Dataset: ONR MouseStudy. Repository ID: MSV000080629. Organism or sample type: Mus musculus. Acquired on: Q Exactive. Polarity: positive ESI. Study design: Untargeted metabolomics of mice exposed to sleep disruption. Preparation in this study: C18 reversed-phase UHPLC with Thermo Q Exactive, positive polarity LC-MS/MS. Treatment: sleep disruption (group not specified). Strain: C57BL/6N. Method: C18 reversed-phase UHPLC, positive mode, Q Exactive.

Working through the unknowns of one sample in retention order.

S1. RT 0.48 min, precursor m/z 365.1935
strong (>30%): 126.055 [C6H8NO2+] 138.055 [C7H8NO2+]
medium (5-30%): 70.065 [C4H8N+] 72.081 [C4H10N+] 81.034 [C5H5O+] 84.044 [C4H6NO+] 84.081 [C5H10N+] 86.097 [C5H12N+] 96.044 [C5H6NO+] 98.060 [C5H8NO+] 110.071 116.071 [C5H10NO2+] 121.029 [C7H5O2+] 130.086 [C6H12NO2+] 139.059 144.066 [C6H10NO3+] 151.039 [C8H7O3+] 156.077 162.076 [C6H12NO4+] 164.107 [C10H14NO+] 167.034 [C8H7O4+] 168.065 [C8H10NO3+] 179.034 [C9H7O4+] 186.076 [C8H12NO4+] 200.128 [C10H18NO3+] 222.088 311.159 [C15H23N2O5+ (loss of 3 H2O)] 316.102
-> Tentative composition C15H29N2O8+. This scan alone may not settle the call.

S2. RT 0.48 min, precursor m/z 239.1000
strong (>30%): 58.066 [C3H8N+] 72.081 [C4H10N+] 136.076 [C8H10NO+] 140.034 [C6H6NO3+ (loss of C3H10NNaO)] 165.055 [C9H9O3+ (loss of H7N2NaO)] 182.081 [C9H12NO3+ (loss of H4NNaO)] 193.097
medium (5-30%): 70.065 [C4H8N+] 84.081 [C5H10N+] 86.097 [C5H12N+] 101.107 [C5H13N2+] 110.060 [C6H8NO+] 123.044 [C7H7O2+] 129.102 [C6H13N2O+] 132.081 137.079 150.055 [C8H8NO2+ (loss of CH8NNaO2)] 166.059 176.071 183.085 192.088 194.081 221.092 221.128 222.076 223.108 224.090 239.104
-> Likely formula C9H16N2O4 ([M+Na]+, ion C9H16N2NaO4+). Class: Carboxylic acids and derivatives. This ion alone may not settle the call.

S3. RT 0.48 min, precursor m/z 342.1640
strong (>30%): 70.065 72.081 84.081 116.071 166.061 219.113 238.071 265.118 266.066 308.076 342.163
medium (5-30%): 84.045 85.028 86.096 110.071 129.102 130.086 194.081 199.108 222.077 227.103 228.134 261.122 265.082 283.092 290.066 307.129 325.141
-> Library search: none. Ranked ion formulas (unconfirmed): C15H24N3O6+ (85% of fragment height). Neutral losses: H2O + NH3 to 307.129, C3H9N to 283.092. Fragments with one fitting formula: 130.086 C6H12NO2+, 116.071 C5H10NO2+, 86.096 C5H12N+, 85.028 C4H5O2+, 84.081 C5H10N+, 84.045 C4H6NO+, 72.081 C4H10N+, 70.065 C4H8N+.

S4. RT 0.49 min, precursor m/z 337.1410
strong (>30%): 81.034 [C5H5O+] 84.081 [C5H10N+] 319.128 [C16H19N2O5+ (loss of H2O)] 337.139 [C16H21N2O6+ precursor]
medium (5-30%): 70.065 [C4H8N+] 72.081 [C4H10N+] 82.037 84.044 [C4H6NO+] 86.097 [C5H12N+] 87.044 [C4H7O2+] 102.055 [C4H8NO2+] 110.071 116.071 [C5H10NO2+] 118.086 [C5H12NO2+] 120.081 [C8H10N+] 128.070 [C6H10NO2+] 129.102 [C6H13N2O+] 130.086 [C6H12NO2+] 150.058 217.118 [C9H17N2O4+] 320.133
weak (<5%): 56.050 [C3H6N+] 88.039 [C3H6NO2+] 104.053 136.076 [C8H10NO+] 159.077 [C6H11N2O3+] 318.115
-> Tentative composition C16H21N2O6+.

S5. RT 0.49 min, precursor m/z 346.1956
strong (>30%): 72.081 [C4H10N+] 86.097 [C5H12N+] 171.149 [C9H19N2O+]
medium (5-30%): 70.065 [C4H8N+] 84.044 [C4H6NO+] 84.081 [C5H10N+] 116.071 [C5H10NO2+] 128.071 [C6H10NO2+] 129.102 [C6H13N2O+] 130.050 [C5H8NO3+] 133.061 [C4H9N2O3+] 138.055 [C7H8NO2+] 148.060 [C5H10NO4+] 172.153 185.165 [C10H21N2O+] 199.144 [C10H19N2O2+] 213.160 [C11H21N2O2+] 247.129 [C10H19N2O5+ (loss of C5H9NO)]
weak (<5%): 73.084 126.055 [C6H8NO2+] 147.076 [C5H11N2O3+]
-> [M+H]+ of C15H27N3O6; a weak lead is Val-Val-Glu, CC(C)C(N)C(=O)NC(C(=O)NC(CCC(=O)O)C(=O)O)C(C)C or something close to it. Class: Polypeptides.

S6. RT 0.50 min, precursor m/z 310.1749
strong (>30%): 60.056 70.065 [C4H8N+] 84.045 [C4H6NO+] 84.081 [C5H10N+] 136.076 [C8H10NO+] 166.061 [C7H8N3O2+] 182.081 [C9H12NO3+] 213.123 [C10H17N2O3+ (loss of C5H7NO)] 247.107 [C13H15N2O3+ (loss of C2H9NO)] 310.175 [C15H24N3O4+ precursor]
medium (5-30%): 72.081 [C4H10N+] 83.060 [C4H7N2+] 86.097 [C5H12N+] 98.060 [C5H8NO+] 102.055 [C4H8NO2+] 111.044 [C6H7O2+] 116.071 [C5H10NO2+] 122.071 [C6H8N3+] 126.055 [C6H8NO2+] 130.086 [C6H12NO2+] 130.097 [C5H12N3O+] 165.055 [C9H9O3+] 193.097 [C10H13N2O2+] 195.113 [C10H15N2O2+] 212.038 214.127 292.129 293.113
-> [M+H]+ of C15H23N3O4; a weak lead is Pro-Pro-Pro, O=C(O)C1CCCN1C(=O)C1CCCN1C(=O)C1CCCN1 or something close to it. Class: Polypeptides.
Possible structures for C15H23N3O4 [M+H]+ (probability): Pro-Pro-Pro, O=C(O)C1CCCN1C(=O)C1CCCN1C(=O)C1CCCN1, p=0.68; none of these, p=0.32

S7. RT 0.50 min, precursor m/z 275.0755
strong (>30%): 70.065 [C4H8N+] 112.076 [C6H10NO+] 138.055 [C7H8NO2+] 139.039 [C7H7O3+] 157.050 [C7H9O4+] 163.039 181.049 193.049 211.060 [C9H8N4NaO+ (loss of CH2O2 + H2O)] 229.070 [C9H10N4NaO2+ (loss of CH2O2)] 257.065 [C10H10N4NaO3+ (loss of H2O)]
medium (5-30%): 72.081 [C4H10N+] 84.081 [C5H10N+] 86.097 95.049 [C6H7O+] 97.028 [C5H5O2+] 126.055 [C6H8NO2+] 130.086 143.118 144.065 [C6H10NO3+] 164.042 168.065 [C8H10NO3+] 173.128 209.044 212.064 230.074 230.138 275.074 [C10H12N4NaO4+ precursor]
-> Likely formula C10H12N4O4 ([M+Na]+, ion C10H12N4NaO4+). This scan alone may not settle the call.
Possible structures for C10H12N4O4 [M+Na]+ (probability): Deoxyinosine, O=c1[nH]cnc2c1ncn2C1CC(O)C(CO)O1, p=0.23; none of these, p=0.77

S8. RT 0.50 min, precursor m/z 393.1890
strong (>30%): 84.081 [C5H10N+] 164.107 [C10H14NO+] 200.128 [C10H18NO3+] 339.155 [C16H23N2O6+ (loss of 3 H2O)]
medium (5-30%): 70.065 [C4H8N+] 72.081 [C4H10N+] 81.034 [C5H5O+] 84.045 [C4H6NO+] 86.097 [C5H12N+] 96.044 [C5H6NO+] 102.055 [C4H8NO2+] 110.071 116.071 [C5H10NO2+] 120.081 [C8H10N+] 126.055 [C6H8NO2+] 128.071 [C6H10NO2+] 130.050 [C5H8NO3+] 130.086 [C6H12NO2+] 148.061 [C5H10NO4+] 165.111 166.122 [C10H16NO+] 182.044 [C8H8NO4+] 182.117 [C10H16NO2+] 226.070 261.145 [C11H21N2O5+] 340.159 357.166 [C16H25N2O7+ (loss of 2 H2O)] 375.175 [C16H27N2O8+ (loss of H2O)]
-> Tentative composition C16H29N2O9+. This scan alone may not settle the call.

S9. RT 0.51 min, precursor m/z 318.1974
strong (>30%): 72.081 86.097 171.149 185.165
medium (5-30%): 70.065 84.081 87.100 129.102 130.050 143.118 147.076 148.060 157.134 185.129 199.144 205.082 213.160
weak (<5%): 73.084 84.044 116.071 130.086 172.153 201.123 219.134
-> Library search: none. No formula scored well. Fragments with one fitting formula: 157.134 C8H17N2O+, 86.097 C5H12N+, 84.081 C5H10N+, 72.081 C4H10N+, 70.065 C4H8N+.

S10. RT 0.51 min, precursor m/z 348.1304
strong (>30%): 86.097 173.128 187.144 303.108 [C13H19O8+ (loss of CH3NO)] 348.130 [C14H22NO9+ precursor]
medium (5-30%): 70.065 72.081 74.060 84.044 84.081 116.071 118.086 130.050 130.086 138.055 148.060 176.082 188.082 200.139 201.123 203.093 214.061 215.139 217.082 235.092 259.082 [C11H15O7+ (loss of C3H7NO2)] 277.092 [C11H17O8+ (loss of C3H5NO)] 304.111
-> Tentative composition C14H22NO9+. This scan alone may not settle the call.

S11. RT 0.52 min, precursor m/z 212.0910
strong (>30%): 84.081 [C5H10N+] 87.044 [C4H7O2+] 89.042 126.055 [C6H8NO2+ (loss of C4H6O2)] 212.091 [C10H14NO4+ precursor]
medium (5-30%): 61.011 70.065 [C4H8N+] 72.081 [C4H10N+] 86.097 110.060 [C6H8NO+] 110.071 120.081 [C8H10N+ (loss of C2H4O4)] 124.076 [C7H10NO+ (loss of C3H4O3)] 125.071 126.091 [C7H12NO+ (loss of C3H2O3)] 129.102 149.071 152.071 [C8H10NO2+ (loss of C2H4O2)] 166.085 [C9H12NO2+ (loss of CH2O2)] 167.081 167.130 170.081 [C8H12NO3+ (loss of C2H2O)] 184.042 193.097 194.080 195.077
weak (<5%): 121.065 [C8H9O+ (loss of C2H5NO3)] 130.086 [C6H12NO2+ (loss of C4H2O2)]
-> Likely formula C10H13NO4 ([M+H]+, ion C10H14NO4+).

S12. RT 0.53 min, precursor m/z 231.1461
strong (>30%): 114.066 [C4H8N3O+]
medium (5-30%): 84.081 [C5H10N+] 126.091 [C7H12NO+] 128.107 [C7H14NO+] 189.123 [C8H17N2O3+ (loss of CH2N2)] 231.146 [C9H19N4O3+ precursor]
weak (<5%): 86.096 [C5H12N+] 115.070 118.086 [C5H12NO2+]
-> Tentative composition C9H19N4O3+. This spectrum alone may not be enough to confirm it.
Possible structures for C9H18N4O3 [M+H]+ (probability): CC(C)C(NC(=O)CN(C)C(=N)N)C(=O)O, p=0.18; CC(NC(=N)N)C(=O)NC(C(=O)O)C(C)C (in silico), p=0.03; none of these, p=0.79

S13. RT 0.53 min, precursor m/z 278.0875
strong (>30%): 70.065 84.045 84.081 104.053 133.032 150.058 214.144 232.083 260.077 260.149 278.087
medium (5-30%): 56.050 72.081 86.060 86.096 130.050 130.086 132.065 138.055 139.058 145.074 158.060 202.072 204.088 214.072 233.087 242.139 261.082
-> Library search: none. Ranked ion formulas (unconfirmed): C11H20NO3S2+ (82% of fragment height). The first would be C11H19NO3S2 as [M+H]+. Assuming C11H20NO3S2+: peaks explained: 260.077 C11H18NO2S2+, 232.083 C10H18NOS2+, 214.144 C11H20NO3+, 214.072 C10H16NS2+, 204.088 C9H18NS2+, 202.072 C9H16NS2+, 150.058 C5H12NO2S+, 139.058 C8H11S+, 138.055 C7H8NO2+, 133.032 C5H9O2S+, 132.065 C5H10NO3+, 130.086 C6H12NO2+, 130.050 C5H8NO3+, 104.053 C4H10NS+, 86.096 C5H12N+, 86.060 C4H8NO+, 84.081 C5H10N+, 84.045 C4H6NO+, 72.081 C4H10N+, 70.065 C4H8N+, 56.050 C3H6N+. Neutral losses: H2O to 260.077, CH2O2 to 232.083, CH2O2 + H2O to 214.072, C2H2O3 to 204.088.

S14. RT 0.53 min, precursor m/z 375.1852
strong (>30%): 84.081 [C5H10N+] 86.097 [C5H12N+] 200.139 [C9H18N3O2+]
medium (5-30%): 70.065 [C4H8N+] 72.081 [C4H10N+] 81.034 [C5H5O+] 84.044 [C4H6NO+] 88.039 [C3H6NO2+] 102.055 [C4H8NO2+] 116.071 [C5H10NO2+] 118.086 [C5H12NO2+] 120.081 [C8H10N+] 129.102 [C6H13N2O+] 130.050 [C5H8NO3+] 130.086 [C6H12NO2+] 134.045 [C4H8NO4+] 147.076 [C5H11N2O3+] 148.060 [C5H10NO4+] 155.118 [C8H15N2O+] 166.086 [C9H12NO2+] 183.113 [C9H15N2O2+] 196.144 [C10H18N3O+] 197.128 [C10H17N2O2+] 201.123 [C9H17N2O3+] 215.139 [C10H19N2O3+] 228.135 229.118 [C10H17N2O4+] 263.087 [C9H15N2O7+]
-> [M+H]+ of C15H26N4O7; a weak lead is Leu-Asp-Gln, CC(C)CC(N)C(=O)NC(CC(=O)O)C(=O)NC(CCC(N)=O)C(=O)O or something close to it.

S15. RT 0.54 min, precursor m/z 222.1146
strong (>30%): 84.081 [C5H10N+] 86.097 [C5H12N+] 108.044 [C6H6NO+] 178.050 [C9H8NO3+ (loss of C3H8)] 205.097 206.045 222.113 [C12H16NO3+ precursor]
medium (5-30%): 58.066 [C3H8N+] 70.065 [C4H8N+] 71.049 [C4H7O+] 72.081 [C4H10N+] 80.050 [C5H6N+] 104.053 107.049 [C7H7O+] 119.049 [C8H7O+] 126.055 [C6H8NO2+ (loss of C6H8O)] 129.102 130.087 [C6H12NO2+ (loss of C6H4O)] 133.032 146.060 [C9H8NO+ (loss of C3H8O2)] 163.039 [C9H7O3+ (loss of C3H9N)] 175.086 176.069 176.110 178.086 [C10H12NO2+ (loss of C2H4O)] 178.122 [C11H16NO+ (loss of CO2)] 203.081 204.103
-> Likely formula C12H15NO3 ([M+H]+, ion C12H16NO3+).
